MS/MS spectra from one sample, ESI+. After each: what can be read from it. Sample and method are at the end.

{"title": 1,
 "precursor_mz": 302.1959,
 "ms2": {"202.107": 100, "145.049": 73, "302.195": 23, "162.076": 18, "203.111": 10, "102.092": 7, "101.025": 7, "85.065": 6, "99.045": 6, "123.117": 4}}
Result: [M+H]+ of C15H27NO5, probably CC1(C)CC(O)CC(C)(C)N1CCOC(=O)CCC(=O)O. Confidence 0.72. RT 0.6 min.
Candidates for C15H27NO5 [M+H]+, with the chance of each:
CC1(C)CC(O)CC(C)(C)N1CCOC(=O)CCC(=O)O: 0.72
not listed: 0.28

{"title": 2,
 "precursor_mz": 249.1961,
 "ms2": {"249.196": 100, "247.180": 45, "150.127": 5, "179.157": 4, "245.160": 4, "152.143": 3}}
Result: C15H25N2O+; most likely C15H24N2O as [M+H]+. No structure assigned. RT 0.6 min.

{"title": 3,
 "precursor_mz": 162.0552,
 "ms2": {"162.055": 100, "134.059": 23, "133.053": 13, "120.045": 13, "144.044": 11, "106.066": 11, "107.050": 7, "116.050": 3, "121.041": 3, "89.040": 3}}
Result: Mass differences fit H2O to 144.044, C2H2O to 120.045, CH2O2 to 116.050. C9H8NO2+; most likely C9H7NO2 as [M+H]+. No structure assigned. Confidence 0.94. RT 0.7 min.

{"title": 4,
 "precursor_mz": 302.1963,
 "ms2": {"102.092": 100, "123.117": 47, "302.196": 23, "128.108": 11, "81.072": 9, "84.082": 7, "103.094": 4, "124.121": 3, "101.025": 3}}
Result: Tentatively CC1(C)CC(OC(=O)CCC(=O)O)CC(C)(C)N1CCO (C15H27NO5, [M+H]+). Confidence 0.66. RT 0.8 min.
Candidates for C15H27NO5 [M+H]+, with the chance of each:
CC1(C)CC(OC(=O)CCC(=O)O)CC(C)(C)N1CCO: 0.66
CC1(C)CC(O)CC(C)(C)N1CCOC(=O)CCC(=O)O: 0.05
CCON1C(C)(C)CC(OC(=O)CCC(=O)O)CC1(C)C: 0.04
CC(O)N1C(C)(C)CC(OC(=O)CCC(=O)O)CC1(C)C: 0.03
not listed: 0.22

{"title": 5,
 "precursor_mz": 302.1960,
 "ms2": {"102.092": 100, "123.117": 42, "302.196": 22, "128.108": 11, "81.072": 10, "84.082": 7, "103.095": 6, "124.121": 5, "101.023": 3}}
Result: Tentatively CC1(C)CC(OC(=O)CCC(=O)O)CC(C)(C)N1CCO (C15H27NO5, [M+H]+). Confidence 0.66. RT 0.8 min.
Candidates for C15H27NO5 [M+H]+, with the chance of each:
CC1(C)CC(OC(=O)CCC(=O)O)CC(C)(C)N1CCO: 0.66
CC1(C)CC(O)CC(C)(C)N1CCOC(=O)CCC(=O)O: 0.05
CCON1C(C)(C)CC(OC(=O)CCC(=O)O)CC1(C)C: 0.04
CC(O)N1C(C)(C)CC(OC(=O)CCC(=O)O)CC1(C)C: 0.03
not listed: 0.22

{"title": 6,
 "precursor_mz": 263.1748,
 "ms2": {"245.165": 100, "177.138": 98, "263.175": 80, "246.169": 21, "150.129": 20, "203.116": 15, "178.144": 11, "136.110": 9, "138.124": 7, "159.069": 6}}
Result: Mass differences fit H2O to 245.165. Tentatively Oxysophocarpine, O=C1C=CCC2C3CCC[N+]4([O-])CCCC(CN12)C34 or a related isomer (C15H22N2O2, [M+H]+). Class: Lupin alkaloids. Confidence 0.57. RT 1.0 min.
Candidates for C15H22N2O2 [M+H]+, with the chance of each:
Oxysophocarpine, O=C1C=CCC2C3CCC[N+]4([O-])CCCC(CN12)C34: 0.43
O=C1C=CCC2C3CCCN4CCCC(O)(CN12)C34: 0.03
not listed: 0.54

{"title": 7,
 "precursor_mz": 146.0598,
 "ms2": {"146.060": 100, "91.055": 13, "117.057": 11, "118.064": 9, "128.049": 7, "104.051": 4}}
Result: Mass differences fit H2O to 128.049. Ion formula C9H8NO+; adduct and structure open. This scan alone may not settle the call. Confidence 0.91. RT 1.2 min.

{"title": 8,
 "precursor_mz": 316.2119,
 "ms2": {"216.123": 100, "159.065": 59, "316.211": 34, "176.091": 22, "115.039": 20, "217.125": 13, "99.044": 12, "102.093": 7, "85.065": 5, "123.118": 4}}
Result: Tentatively COC(=O)CCC(=O)OCCN1C(C)(C)CC(O)CC1(C)C (C16H29NO5, [M+H]+). Confidence 0.64. RT 1.5 min.
Candidates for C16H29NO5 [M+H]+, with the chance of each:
COC(=O)CCC(=O)OCCN1C(C)(C)CC(O)CC1(C)C: 0.64
C=C(CC(=O)OC)OOCCN1C(C)(C)CC(O)CC1(C)C: 0.06
COC(=O)CCC(=O)OCCN1C(C)(C)CCC(O)C1(C)C: 0.03
not listed: 0.27

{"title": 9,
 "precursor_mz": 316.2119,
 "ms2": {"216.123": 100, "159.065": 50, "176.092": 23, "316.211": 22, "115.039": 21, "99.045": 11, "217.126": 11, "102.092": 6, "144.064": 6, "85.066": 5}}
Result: Tentatively COC(=O)CCC(=O)OCCN1C(C)(C)CC(O)CC1(C)C (C16H29NO5, [M+H]+). Confidence 0.65. RT 1.6 min.
Candidates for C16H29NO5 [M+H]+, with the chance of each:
COC(=O)CCC(=O)OCCN1C(C)(C)CC(O)CC1(C)C: 0.65
C=C(CC(=O)OC)OOCCN1C(C)(C)CC(O)CC1(C)C: 0.06
COC(=O)CCC(=O)OCCN1C(C)(C)CCC(O)C1(C)C: 0.03
not listed: 0.26

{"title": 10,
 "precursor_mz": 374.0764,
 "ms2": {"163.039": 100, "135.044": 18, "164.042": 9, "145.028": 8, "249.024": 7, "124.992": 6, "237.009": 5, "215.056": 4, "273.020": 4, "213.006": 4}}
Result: No confident formula. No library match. RT 2.1 min.

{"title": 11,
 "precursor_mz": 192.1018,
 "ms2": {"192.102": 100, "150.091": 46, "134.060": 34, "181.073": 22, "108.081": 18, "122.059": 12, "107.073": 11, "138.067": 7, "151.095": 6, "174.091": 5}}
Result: Mass differences fit H2O to 174.091, C2H2O to 150.091. Ion formula C11H14NO2+; adduct and structure open. This scan alone may not settle the call. Confidence 0.98. RT 2.7 min.

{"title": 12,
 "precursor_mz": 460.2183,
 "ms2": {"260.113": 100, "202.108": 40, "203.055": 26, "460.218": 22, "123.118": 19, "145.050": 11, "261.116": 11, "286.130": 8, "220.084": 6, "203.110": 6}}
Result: Ion formula probably C21H34NO10+. Confidence 0.58. RT 3.1 min.
Candidates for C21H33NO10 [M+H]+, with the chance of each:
CC1(C)CC(OC(=O)CCC(=O)O)CC(C)(C)N1CCOC(=O)CCC(=O)OCC(=O)O (in silico): 0.11
not listed: 0.89

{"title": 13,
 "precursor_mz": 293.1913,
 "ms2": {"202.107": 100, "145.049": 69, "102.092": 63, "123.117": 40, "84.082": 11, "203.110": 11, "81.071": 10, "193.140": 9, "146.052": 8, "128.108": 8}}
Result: Low-mass fragments fit 128.108 C7H14NO+, 123.117 C9H15+. No confident formula. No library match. RT 3.2 min.

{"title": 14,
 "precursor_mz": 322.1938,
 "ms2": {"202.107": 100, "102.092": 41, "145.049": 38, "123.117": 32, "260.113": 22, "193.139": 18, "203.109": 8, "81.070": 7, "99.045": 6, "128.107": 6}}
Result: Low-mass fragments fit 128.107 C7H14NO+, 123.117 C9H15+, 102.092 C5H12NO+, 81.070 C6H9+. No confident formula. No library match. RT 3.3 min.

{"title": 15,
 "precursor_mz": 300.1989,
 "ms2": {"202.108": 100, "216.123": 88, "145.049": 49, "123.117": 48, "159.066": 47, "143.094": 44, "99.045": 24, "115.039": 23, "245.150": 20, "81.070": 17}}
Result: Low-mass fragments fit 123.117 C9H15+, 81.070 C6H9+. No confident formula. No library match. RT 3.4 min.

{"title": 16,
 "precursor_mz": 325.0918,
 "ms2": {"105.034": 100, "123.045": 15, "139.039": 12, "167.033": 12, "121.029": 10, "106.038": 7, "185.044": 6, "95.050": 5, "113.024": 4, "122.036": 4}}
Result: C15H17O8+; most likely C15H16O8 as [M+H]+. No structure assigned. Confidence 0.73. RT 3.5 min.

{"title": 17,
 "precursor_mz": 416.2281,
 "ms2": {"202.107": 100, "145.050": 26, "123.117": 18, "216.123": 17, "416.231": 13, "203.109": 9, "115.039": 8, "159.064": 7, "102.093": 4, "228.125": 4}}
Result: Ion formula C20H34NO8+; adduct and structure open. This scan alone may not settle the call. RT 3.5 min.

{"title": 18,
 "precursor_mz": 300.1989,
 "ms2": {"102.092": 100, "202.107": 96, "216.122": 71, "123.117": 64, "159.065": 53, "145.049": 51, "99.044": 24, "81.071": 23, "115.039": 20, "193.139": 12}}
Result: Likely magnesium adduct ion: MgC12H31NO4Na+. Confidence 0.56. RT 3.5 min.

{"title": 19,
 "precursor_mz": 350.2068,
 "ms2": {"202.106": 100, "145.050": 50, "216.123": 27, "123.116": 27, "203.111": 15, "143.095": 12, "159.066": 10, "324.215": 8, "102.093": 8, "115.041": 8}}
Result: Ion formula probably C18H28N3O4+. Class: Polypeptides. This scan alone may not settle the call. Confidence 0.88. RT 3.7 min.

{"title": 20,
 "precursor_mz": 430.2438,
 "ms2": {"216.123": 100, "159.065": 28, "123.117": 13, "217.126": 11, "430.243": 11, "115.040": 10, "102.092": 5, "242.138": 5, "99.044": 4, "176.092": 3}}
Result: [M+H]+ of C21H35NO8, probably COC(=O)CCC(=O)OCCN1C(C)(C)CC(OC(=O)CCC(=O)OC)CC1(C)C. Class: Carboxylic acids and derivatives. Confidence 0.78. RT 3.9 min.
Candidates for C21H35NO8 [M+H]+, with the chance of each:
COC(=O)CCC(=O)OCCN1C(C)(C)CC(OC(=O)CCC(=O)OC)CC1(C)C: 0.78
not listed: 0.22

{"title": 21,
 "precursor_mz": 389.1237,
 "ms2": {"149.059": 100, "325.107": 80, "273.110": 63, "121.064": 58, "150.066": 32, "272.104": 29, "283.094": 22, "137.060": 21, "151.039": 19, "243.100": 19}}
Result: Mass differences fit CH2O2 + H2O to 325.107. C20H21O8+; most likely C20H20O8 as [M+H]+. No structure assigned. Confidence 0.83. RT 4.0 min.

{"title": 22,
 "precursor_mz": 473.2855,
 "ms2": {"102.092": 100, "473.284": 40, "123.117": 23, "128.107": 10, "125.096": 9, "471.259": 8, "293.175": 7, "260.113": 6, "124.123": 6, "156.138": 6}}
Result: Ion formula probably C23H41N2O8+. Confidence 0.64. RT 4.3 min.

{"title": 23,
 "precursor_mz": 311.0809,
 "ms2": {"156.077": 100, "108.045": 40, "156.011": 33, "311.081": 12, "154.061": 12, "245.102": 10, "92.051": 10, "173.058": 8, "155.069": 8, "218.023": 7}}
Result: [M+H]+ of C12H14N4O4S, probably Sulfadimethoxine, COc1cc(NS(=O)(=O)c2ccc(N)cc2)nc(OC)n1. Class: Benzene and substituted derivatives. Confidence 0.79. RT 4.4 min.
Candidates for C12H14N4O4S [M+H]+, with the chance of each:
Sulfadimethoxine, COc1cc(NS(=O)(=O)c2ccc(N)cc2)nc(OC)n1: 0.79
sulphamoprine, COc1cc(OC)nc(NS(=O)(=O)c2ccc(N)cc2)n1: 0.09
Sulfadoxine, COc1ncnc(NS(=O)(=O)c2ccc(N)cc2)c1OC: 0.05
not listed: 0.07

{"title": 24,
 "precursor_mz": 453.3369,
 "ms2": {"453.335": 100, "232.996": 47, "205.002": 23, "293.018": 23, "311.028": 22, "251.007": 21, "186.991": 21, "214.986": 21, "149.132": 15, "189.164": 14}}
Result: Ion formula C30H45O3+; adduct and structure open. Another ion of the same compound would help confirm this. Some main peaks are unassigned, so the spectrum may be mixed. RT 5.5 min.

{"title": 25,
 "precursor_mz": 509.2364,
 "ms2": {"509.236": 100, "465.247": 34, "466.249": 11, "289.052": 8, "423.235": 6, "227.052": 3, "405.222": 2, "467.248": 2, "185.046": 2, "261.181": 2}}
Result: Mass differences fit CO2 to 465.247. C24H38NaO10+; most likely C24H38O10 as [M+Na]+. No structure assigned. This scan alone may not settle the call. Confidence 0.91. RT 5.5 min.

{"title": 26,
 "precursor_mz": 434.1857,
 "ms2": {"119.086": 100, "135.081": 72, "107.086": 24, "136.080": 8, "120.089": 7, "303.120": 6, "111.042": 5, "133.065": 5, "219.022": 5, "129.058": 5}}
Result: Low-mass fragments fit 135.081 C9H11O+, 119.086 C9H11+, 107.086 C8H11+. No confident formula. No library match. RT 6.3 min.

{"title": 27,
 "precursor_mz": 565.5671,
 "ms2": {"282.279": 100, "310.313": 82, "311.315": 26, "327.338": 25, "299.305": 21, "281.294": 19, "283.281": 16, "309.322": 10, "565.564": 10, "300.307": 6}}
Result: Ion formula C36H73N2O2+; adduct and structure open. This scan alone may not settle the call. RT 8.8 min.

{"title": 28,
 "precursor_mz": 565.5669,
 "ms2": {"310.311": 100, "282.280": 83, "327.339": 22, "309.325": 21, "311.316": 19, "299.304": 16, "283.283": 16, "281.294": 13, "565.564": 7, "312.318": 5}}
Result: Likely N-[2-(hexadecanoylamino)ethyl]octadecanamide, CCCCCCCCCCCCCCCCCC(=O)NCCNC(=O)CCCCCCCCCCCCCCC or a close isomer (C36H72N2O2, [M+H]+). Class: Fatty Acyls. This scan alone may not settle the call. Confidence 0.73. RT 8.8 min.
Candidates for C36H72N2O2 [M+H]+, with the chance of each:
N-[2-(hexadecanoylamino)ethyl]octadecanamide, CCCCCCCCCCCCCCCCCC(=O)NCCNC(=O)CCCCCCCCCCCCCCC: 0.73
not listed: 0.27

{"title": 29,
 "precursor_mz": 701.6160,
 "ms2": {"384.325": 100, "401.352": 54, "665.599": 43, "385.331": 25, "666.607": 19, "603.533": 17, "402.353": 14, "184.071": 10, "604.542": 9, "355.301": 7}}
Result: Ion formula probably C44H81N2O4+. Class: Fatty Acyls. Confidence 0.67. RT 9.6 min.
Candidates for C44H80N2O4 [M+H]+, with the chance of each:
CCCCCCC(O)CCCCCCCCCCC(=O)NCc1cccc(CNC(=O)CCCCCCCCCCC(O)CCCCCC)c1: 0.28
CCCCCCC(O)CCCCCCCCCCC(=O)NCc1ccc(CNC(=O)CCCCCCCCCCC(O)CCCCCC)cc1: 0.17
CCCCCCCC(O)CCCCCCCCCC(=O)NCc1cccc(CNC(=O)CCCCCCCCCC(O)CCCCCCC)c1: 0.03
not listed: 0.52

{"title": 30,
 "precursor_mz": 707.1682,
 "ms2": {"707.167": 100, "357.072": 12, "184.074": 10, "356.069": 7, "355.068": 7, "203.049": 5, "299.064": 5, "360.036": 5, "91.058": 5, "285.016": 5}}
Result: Reads as siloxane background ion. This scan alone may not settle the call. Confidence 0.93. RT 10.0 min.

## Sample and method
Source given for the study: food metagenome
Mass spectrometer: maXis
Material: food and beverage
Method: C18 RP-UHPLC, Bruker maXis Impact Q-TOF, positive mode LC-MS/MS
Extract: ethanol
Project: Global Foodomics dataset 3500
Keywords: food
